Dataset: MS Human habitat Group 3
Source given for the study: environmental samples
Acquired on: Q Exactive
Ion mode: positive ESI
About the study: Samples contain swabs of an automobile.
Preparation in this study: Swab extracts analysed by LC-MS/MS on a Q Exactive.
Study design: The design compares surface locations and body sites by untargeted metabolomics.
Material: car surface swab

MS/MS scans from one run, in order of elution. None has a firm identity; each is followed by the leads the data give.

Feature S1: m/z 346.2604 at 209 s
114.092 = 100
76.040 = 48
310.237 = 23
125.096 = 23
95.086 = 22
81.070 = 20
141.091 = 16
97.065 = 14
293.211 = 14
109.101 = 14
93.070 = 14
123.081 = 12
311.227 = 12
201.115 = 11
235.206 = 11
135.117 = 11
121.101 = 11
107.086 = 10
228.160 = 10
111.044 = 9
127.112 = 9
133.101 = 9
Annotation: Best ion formula, uncertain: C18H36NO5+. This scan alone may not settle the call. Estimated probability 0.80.
Peaks: 81.070 C6H9+; 93.070 C7H9+; 95.086 C7H11+; 97.065 C6H9O+; 107.086 C8H11+; 109.101 C8H13+; 111.044 C6H7O2+; 121.101 C9H13+; 123.081 C8H11O+; 125.096 C8H13O+; 127.112 C8H15O+; 135.117 C10H15+; 141.091 C8H13O2+; 228.160 C12H22NO3+; 235.206 C16H27O+; 293.211 C18H29O3+; 310.237 C18H32NO3+

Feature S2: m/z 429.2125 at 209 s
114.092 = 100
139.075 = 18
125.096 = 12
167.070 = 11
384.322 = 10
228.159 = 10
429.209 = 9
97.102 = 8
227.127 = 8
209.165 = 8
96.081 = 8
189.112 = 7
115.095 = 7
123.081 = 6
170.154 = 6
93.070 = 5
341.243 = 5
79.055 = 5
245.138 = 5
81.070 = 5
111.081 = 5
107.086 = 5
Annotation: Candidate ion formulas, none certain: C22H29N4O5+ 0.58. If right, neutral C22H28N4O5, [M+H]+. If C22H29N4O5+: main product ions: 228.159 C12H22NO3+, 227.127 C12H19O4+, 209.165 C12H21N2O+, 189.112 C9H17O4+, 170.154 C10H20NO+, 167.070 C9H11O3+, 139.075 C8H11O2+, 125.096 C8H13O+, 123.081 C8H11O+, 114.092 C6H12NO+, 111.081 C7H11O+, 107.086 C8H11+, 97.102 C7H13+, 96.081 C6H10N+, 93.070 C7H9+, 81.070 C6H9+, 79.055 C6H7+. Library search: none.

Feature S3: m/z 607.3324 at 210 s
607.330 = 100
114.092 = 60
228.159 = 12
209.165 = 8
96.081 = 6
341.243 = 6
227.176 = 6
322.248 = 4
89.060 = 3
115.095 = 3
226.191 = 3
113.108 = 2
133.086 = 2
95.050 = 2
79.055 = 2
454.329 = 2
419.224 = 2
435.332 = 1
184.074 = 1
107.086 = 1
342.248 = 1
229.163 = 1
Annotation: Composition C27H52NaO13+; not identified further. This ion alone may not settle the call.

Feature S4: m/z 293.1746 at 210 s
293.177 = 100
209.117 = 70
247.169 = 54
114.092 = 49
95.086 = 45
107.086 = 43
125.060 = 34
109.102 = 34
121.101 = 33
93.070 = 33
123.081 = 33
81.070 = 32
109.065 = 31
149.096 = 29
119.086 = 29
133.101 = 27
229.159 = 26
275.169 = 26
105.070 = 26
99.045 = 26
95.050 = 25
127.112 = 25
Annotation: Neutral losses: CH2O2 to 247.169, CH2O2 + H2O to 229.159. Small ions: 121.101 C9H13+, 119.086 C9H11+, 114.092 C6H12NO+, 109.102 C8H13+, 109.065 C7H9O+, 107.086 C8H11+, 105.070 C8H9+, 99.045 C5H7O2+, 95.086 C7H11+, 95.050 C6H7O+, 93.070 C7H9+, 81.070 C6H9+. Formula: undetermined. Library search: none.

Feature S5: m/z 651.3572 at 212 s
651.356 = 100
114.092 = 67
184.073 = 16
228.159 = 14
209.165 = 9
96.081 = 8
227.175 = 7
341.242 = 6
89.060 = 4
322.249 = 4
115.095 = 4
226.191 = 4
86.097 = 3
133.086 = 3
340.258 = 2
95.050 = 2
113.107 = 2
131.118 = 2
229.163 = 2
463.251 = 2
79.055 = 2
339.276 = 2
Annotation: Composition C29H56NaO14+; not identified further. This ion alone may not settle the call.

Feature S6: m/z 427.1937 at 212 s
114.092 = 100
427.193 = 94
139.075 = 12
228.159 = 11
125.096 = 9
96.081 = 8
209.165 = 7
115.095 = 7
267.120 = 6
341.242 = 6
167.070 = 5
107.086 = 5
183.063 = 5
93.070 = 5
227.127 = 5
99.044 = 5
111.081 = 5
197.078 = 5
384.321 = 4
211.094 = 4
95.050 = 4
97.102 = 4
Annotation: Best ion formula, uncertain: C19H32NaO9+. This ion alone may not settle the call. Some main peaks are unassigned, so the spectrum may be mixed.

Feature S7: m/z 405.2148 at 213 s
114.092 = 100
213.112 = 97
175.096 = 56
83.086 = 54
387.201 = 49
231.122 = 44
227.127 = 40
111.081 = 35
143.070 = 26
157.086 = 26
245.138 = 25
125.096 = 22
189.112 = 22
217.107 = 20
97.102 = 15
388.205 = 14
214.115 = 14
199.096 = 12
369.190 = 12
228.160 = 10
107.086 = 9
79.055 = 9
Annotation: Small ions: 114.092 C6H12NO+, 111.081 C7H11O+, 107.086 C8H11+, 97.102 C7H13+, 83.086 C6H11+, 79.055 C6H7+. Candidate ion formulas, none certain: C18H34N2O6P+ 0.10. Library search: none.

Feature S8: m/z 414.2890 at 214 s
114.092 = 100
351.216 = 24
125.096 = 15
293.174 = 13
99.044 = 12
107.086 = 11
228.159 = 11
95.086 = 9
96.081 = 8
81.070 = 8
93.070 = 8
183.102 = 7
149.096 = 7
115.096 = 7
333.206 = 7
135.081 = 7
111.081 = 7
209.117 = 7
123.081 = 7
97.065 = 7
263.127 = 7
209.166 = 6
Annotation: Small ions: 125.096 C8H13O+, 114.092 C6H12NO+, 111.081 C7H11O+, 107.086 C8H11+, 99.044 C5H7O2+, 97.065 C6H9O+, 96.081 C6H10N+, 95.086 C7H11+, 93.070 C7H9+, 81.070 C6H9+. Formula: undetermined. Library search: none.

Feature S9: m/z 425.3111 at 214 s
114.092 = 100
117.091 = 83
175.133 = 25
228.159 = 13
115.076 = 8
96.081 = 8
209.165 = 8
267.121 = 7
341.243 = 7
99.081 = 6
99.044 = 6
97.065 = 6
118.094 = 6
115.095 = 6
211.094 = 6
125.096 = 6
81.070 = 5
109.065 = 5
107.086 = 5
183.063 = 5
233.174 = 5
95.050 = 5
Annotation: Best ion formula, uncertain: C21H45O8+. Some main peaks are unassigned, so the spectrum may be mixed.

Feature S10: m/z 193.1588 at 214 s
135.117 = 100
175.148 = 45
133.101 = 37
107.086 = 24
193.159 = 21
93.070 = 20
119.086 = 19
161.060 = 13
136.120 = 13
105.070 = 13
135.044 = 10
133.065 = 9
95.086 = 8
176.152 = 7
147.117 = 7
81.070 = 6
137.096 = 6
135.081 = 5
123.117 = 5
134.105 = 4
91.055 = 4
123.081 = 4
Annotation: Ion C13H21O+, likely [M+H]+ of C13H20O; structure open. Estimated probability 0.80.
Candidates for C13H20O [M+H]+, with the chance of each: 10% Ionone, CC(=O)C=CC1C(C)=CCCC1(C)C; 5% 1-(3-methyl-6-prop-1-en-2-ylcyclohex-2-en-1-yl)propan-2-one, C=C(C)C1CCC(C)=CC1CC(C)=O; 4% pseudoionone, CC(=O)C=CC=C(C)CCC=C(C)C; 81% something else
Peaks: 81.070 C6H9+; 91.055 C7H7+; 93.070 C7H9+; 95.086 C7H11+; 105.070 C8H9+; 107.086 C8H11+; 119.086 C9H11+; 123.081 C8H11O+; 123.117 C9H15+; 135.081 C9H11O+; 135.117 C10H15+; 137.096 C9H13O+; 147.117 C11H15+; 175.148 C13H19+; 193.159 precursor

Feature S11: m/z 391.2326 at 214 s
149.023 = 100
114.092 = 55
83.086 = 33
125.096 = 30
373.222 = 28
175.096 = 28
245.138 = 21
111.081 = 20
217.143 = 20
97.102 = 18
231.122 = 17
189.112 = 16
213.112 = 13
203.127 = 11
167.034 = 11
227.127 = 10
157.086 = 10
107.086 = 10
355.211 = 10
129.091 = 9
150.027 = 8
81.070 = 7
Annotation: Best ion formula, uncertain: C19H35O8+.
Peaks: 81.070 C6H9+; 83.086 C6H11+; 97.102 C7H13+; 107.086 C8H11+; 111.081 C7H11O+; 125.096 C8H13O+; 129.091 C7H13O2+; 149.023 C8H5O3+; 157.086 C8H13O3+; 167.034 C8H7O4+; 175.096 C8H15O4+; 189.112 C9H17O4+; 203.127 C10H19O4+; 213.112 C11H17O4+; 217.143 C11H21O4+; 245.138 C12H21O5+; 355.211 C19H31O6+; 373.222 C19H33O7+

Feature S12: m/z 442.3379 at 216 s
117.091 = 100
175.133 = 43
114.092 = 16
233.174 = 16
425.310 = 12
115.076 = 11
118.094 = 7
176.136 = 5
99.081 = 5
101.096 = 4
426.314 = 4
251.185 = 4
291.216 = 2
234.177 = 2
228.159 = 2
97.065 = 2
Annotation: [M+NH4]+ of C21H44O8; probably PPG (7), CC(O)COC(C)COC(C)COC(C)COC(C)COC(C)COC(C)CO or a near isomer. Estimated probability 0.79.
Candidates for C21H44O8 [M+NH4]+, with the chance of each: 43% PPG (7), CC(O)COC(C)COC(C)COC(C)COC(C)COC(C)COC(C)CO; 10% OCCCOCCCOCCCOCCCOCCCOCCCOCCCO; 7% CC(O)COCC(C)OCC(C)OCC(C)OCC(C)OCC(C)OCC(C)O; 40% something else
Peaks: 99.081 C6H11O+; 115.076 C6H11O2+; 117.091 C6H13O2+; 175.133 C9H19O3+; 233.174 C12H25O4+; 425.310 C21H45O8+

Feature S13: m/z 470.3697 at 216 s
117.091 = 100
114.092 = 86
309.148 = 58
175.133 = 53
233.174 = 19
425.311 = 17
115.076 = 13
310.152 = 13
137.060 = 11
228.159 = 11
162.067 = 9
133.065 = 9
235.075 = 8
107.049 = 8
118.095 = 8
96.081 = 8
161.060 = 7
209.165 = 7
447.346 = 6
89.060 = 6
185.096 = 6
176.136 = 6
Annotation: Best ion formula, uncertain: C23H52NO8+. This scan alone may not settle the call. Estimated probability 0.71.
Peaks: 89.060 C4H9O2+; 107.049 C7H7O+; 115.076 C6H11O2+; 117.091 C6H13O2+; 133.065 C9H9O+; 137.060 C8H9O2+; 161.060 C10H9O2+; 175.133 C9H19O3+; 185.096 C13H13O+; 228.159 C12H22NO3+; 233.174 C12H25O4+; 425.311 C21H45O8+

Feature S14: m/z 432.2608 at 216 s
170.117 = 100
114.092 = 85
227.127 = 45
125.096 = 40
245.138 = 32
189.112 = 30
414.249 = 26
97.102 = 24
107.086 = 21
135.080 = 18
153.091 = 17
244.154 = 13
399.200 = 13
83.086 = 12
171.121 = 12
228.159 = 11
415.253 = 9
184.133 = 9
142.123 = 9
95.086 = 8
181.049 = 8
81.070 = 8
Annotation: Best ion formula, uncertain: C21H38NO8+. This scan alone may not settle the call. Estimated probability 0.59.
Peaks: 81.070 C6H9+; 83.086 C6H11+; 95.086 C7H11+; 97.102 C7H13+; 107.086 C8H11+; 114.092 C6H12NO+; 125.096 C8H13O+; 135.080 C9H11O+; 142.123 C8H16NO+; 153.091 C9H13O2+; 170.117 C9H16NO2+; 181.049 C9H9O4+; 184.133 C10H18NO2+; 189.112 C9H17O4+; 227.127 C12H19O4+; 228.159 C12H22NO3+; 244.154 C12H22NO4+; 245.138 C12H21O5+; 414.249 C21H36NO7+

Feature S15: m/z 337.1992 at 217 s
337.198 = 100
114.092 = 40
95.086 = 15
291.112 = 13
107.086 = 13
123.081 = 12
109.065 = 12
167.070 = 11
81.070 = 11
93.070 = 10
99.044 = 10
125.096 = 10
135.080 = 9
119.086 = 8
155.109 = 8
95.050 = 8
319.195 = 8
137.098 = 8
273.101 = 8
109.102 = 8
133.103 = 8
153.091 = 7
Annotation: Small ions: 123.081 C8H11O+, 119.086 C9H11+, 114.092 C6H12NO+, 109.102 C8H13+, 109.065 C7H9O+, 107.086 C8H11+, 99.044 C5H7O2+, 95.086 C7H11+, 95.050 C6H7O+, 93.070 C7H9+, 81.070 C6H9+. Formula: undetermined. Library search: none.
